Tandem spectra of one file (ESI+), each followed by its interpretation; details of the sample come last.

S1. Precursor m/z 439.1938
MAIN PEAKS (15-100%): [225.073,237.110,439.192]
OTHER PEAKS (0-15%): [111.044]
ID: Tentative composition C20H32NaO9+. Estimated probability 0.50. It comes off at 273 s.
Annotated peaks: 439.192 precursor; 237.110 C11H18NaO4+; 225.073 C9H14NaO5+; 111.044 C6H7O2+

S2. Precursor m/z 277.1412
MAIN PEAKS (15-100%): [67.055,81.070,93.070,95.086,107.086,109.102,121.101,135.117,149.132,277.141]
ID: Ion C14H22NaO4+, likely [M+Na]+ of C14H22O4; structure open. Estimated probability 0.89. It comes off at 274 s.
Annotated peaks: 277.141 precursor; 149.132 C11H17+ loss of C3H5NaO4; 135.117 C10H15+ loss of C4H7NaO4; 121.101 C9H13+ loss of C5H9NaO4; 109.102 C8H13+ loss of C6H9NaO4; 107.086 C8H11+ loss of C6H11NaO4; 95.086 C7H11+ loss of C7H11NaO4; 93.070 C7H9+ loss of C7H13NaO4; 81.070 C6H9+ loss of C8H13NaO4; 67.055 C5H7+

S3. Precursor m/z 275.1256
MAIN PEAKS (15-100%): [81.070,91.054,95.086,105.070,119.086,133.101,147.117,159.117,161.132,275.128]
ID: Tentative composition C14H20NaO4+. Estimated probability 0.69. It comes off at 278 s.
Annotated peaks: 275.128 precursor; 161.132 C12H17+ loss of C2H3NaO4; 159.117 C12H15+ loss of C2H5NaO4; 147.117 C11H15+ loss of C3H5NaO4; 133.101 C10H13+ loss of C4H7NaO4; 119.086 C9H11+ loss of C5H9NaO4; 105.070 C8H9+ loss of C6H11NaO4; 95.086 C7H11+ loss of C7H9NaO4; 91.054 C7H7+ loss of C7H13NaO4; 81.070 C6H9+ loss of C8H11NaO4

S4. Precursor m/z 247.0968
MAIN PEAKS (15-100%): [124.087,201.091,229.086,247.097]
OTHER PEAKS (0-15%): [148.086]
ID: Ion formula C14H15O4+; adduct and structure open. This scan alone may not settle the call. It comes off at 281 s.

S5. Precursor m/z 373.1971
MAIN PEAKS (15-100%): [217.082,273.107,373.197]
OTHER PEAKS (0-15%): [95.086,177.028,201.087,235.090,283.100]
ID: Tentative composition C20H30NaO5+. This scan alone may not settle the call. It comes off at 282 s.

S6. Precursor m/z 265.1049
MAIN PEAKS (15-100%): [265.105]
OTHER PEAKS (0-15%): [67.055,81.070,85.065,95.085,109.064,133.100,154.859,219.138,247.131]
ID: Ion C12H18NaO5+, likely [M+Na]+ of C12H18O5; structure open. This scan alone may not settle the call. Estimated probability 0.72. It comes off at 283 s.
Annotated peaks: 265.105 precursor; 109.064 C7H9O+ loss of C5H9NaO4; 95.085 C7H11+ loss of C5H7NaO5; 85.065 C5H9O+ loss of C7H9NaO4; 81.070 C6H9+ loss of C6H9NaO5; 67.055 C5H7+ loss of C7H11NaO5

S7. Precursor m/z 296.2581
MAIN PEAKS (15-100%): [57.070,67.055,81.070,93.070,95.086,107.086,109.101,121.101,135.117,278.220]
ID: Tentative composition C18H34NO2+. Estimated probability 0.71. It comes off at 287 s.
Annotated peaks: 135.117 C10H15+ loss of C8H19NO2; 121.101 C9H13+ loss of C9H21NO2; 109.101 C8H13+ loss of C10H21NO2; 107.086 C8H11+ loss of C10H23NO2; 95.086 C7H11+; 93.070 C7H9+; 81.070 C6H9+; 67.055 C5H7+; 57.070 C4H9+

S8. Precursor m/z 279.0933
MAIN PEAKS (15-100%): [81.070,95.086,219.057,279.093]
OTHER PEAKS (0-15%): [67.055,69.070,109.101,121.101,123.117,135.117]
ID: Ion formula C18H16OP+; adduct and structure open. It comes off at 288 s.

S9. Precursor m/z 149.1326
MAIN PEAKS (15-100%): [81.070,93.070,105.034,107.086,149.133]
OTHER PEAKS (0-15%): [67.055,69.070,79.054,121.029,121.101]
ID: Ion formula C11H17+; adduct and structure open. Estimated probability 1.00. It comes off at 289 s.
Annotated peaks: 149.133 precursor; 121.101 C9H13+ loss of C2H4; 107.086 C8H11+ loss of C3H6; 93.070 C7H9+ loss of C4H8; 81.070 C6H9+ loss of C5H8; 79.054 C6H7+ loss of C5H10; 69.070 C5H9+ loss of C6H8; 67.055 C5H7+ loss of C6H10

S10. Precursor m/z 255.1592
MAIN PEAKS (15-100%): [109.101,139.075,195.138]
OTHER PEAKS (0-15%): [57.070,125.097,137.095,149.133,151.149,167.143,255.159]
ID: Ion C14H23O4+, likely [M+H]+ of C14H22O4; structure open. Estimated probability 0.89. It comes off at 289 s.
Annotated peaks: 255.159 precursor; 195.138 C12H19O2+ loss of C2H4O2; 167.143 C11H19O+ loss of C3H4O3; 151.149 C11H19+ loss of C3H4O4; 149.133 C11H17+ loss of C3H6O4; 139.075 C8H11O2+ loss of C6H12O2; 137.095 C9H13O+ loss of C5H10O3; 125.097 C8H13O+ loss of C6H10O3; 109.101 C8H13+ loss of C6H10O4; 57.070 C4H9+ loss of C10H14O4

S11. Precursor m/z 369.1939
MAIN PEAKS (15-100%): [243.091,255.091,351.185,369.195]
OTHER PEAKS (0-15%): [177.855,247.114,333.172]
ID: Formula candidates: C16H33O7S+ (score 0.22, explains 45%). Precursor loses 2 H2O to 333.172. It comes off at 292 s.

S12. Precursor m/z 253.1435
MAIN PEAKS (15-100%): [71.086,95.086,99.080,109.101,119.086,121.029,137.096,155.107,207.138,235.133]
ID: A weak lead: FA 14:4;O2, C14H20O4, [M+H]+. Estimated probability 0.55. It comes off at 293 s.
Annotated peaks: 235.133 C14H19O3+ loss of H2O; 207.138 C13H19O2+ loss of CH2O2; 155.107 C9H15O2+ loss of C5H6O2; 137.096 C9H13O+ loss of C5H8O3; 121.029 C7H5O2+ loss of C7H16O2; 119.086 C9H11+ loss of C5H10O4; 109.101 C8H13+ loss of C6H8O4; 99.080 C6H11O+ loss of C8H10O3; 95.086 C7H11+ loss of C7H10O4; 71.086 C5H11+ loss of C9H10O4

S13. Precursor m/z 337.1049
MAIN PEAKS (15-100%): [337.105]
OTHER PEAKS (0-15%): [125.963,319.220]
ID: Tentative composition C18H18NaO5+. This scan alone may not settle the call. It comes off at 294 s.

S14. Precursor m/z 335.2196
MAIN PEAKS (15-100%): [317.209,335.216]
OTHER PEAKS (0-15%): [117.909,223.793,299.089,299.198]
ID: Formula candidates: C18H32NaO4+ (score 0.32, explains 63%). Precursor loses H2O to 317.209. It comes off at 295 s.

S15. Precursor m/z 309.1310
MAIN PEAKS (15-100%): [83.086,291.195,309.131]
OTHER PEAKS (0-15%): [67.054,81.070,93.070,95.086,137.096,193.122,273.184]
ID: Tentative composition C14H22NaO6+. This scan alone may not settle the call. Estimated probability 0.71. It comes off at 296 s.
Annotated peaks: 309.131 precursor; 193.122 C12H17O2+ loss of C2H5NaO4; 137.096 C9H13O+ loss of C5H9NaO5; 95.086 C7H11+; 93.070 C7H9+; 83.086 C6H11+; 81.070 C6H9+; 67.054 C5H7+

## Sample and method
Source given for the study: environmental samples
Acquired on: Q Exactive
Preparation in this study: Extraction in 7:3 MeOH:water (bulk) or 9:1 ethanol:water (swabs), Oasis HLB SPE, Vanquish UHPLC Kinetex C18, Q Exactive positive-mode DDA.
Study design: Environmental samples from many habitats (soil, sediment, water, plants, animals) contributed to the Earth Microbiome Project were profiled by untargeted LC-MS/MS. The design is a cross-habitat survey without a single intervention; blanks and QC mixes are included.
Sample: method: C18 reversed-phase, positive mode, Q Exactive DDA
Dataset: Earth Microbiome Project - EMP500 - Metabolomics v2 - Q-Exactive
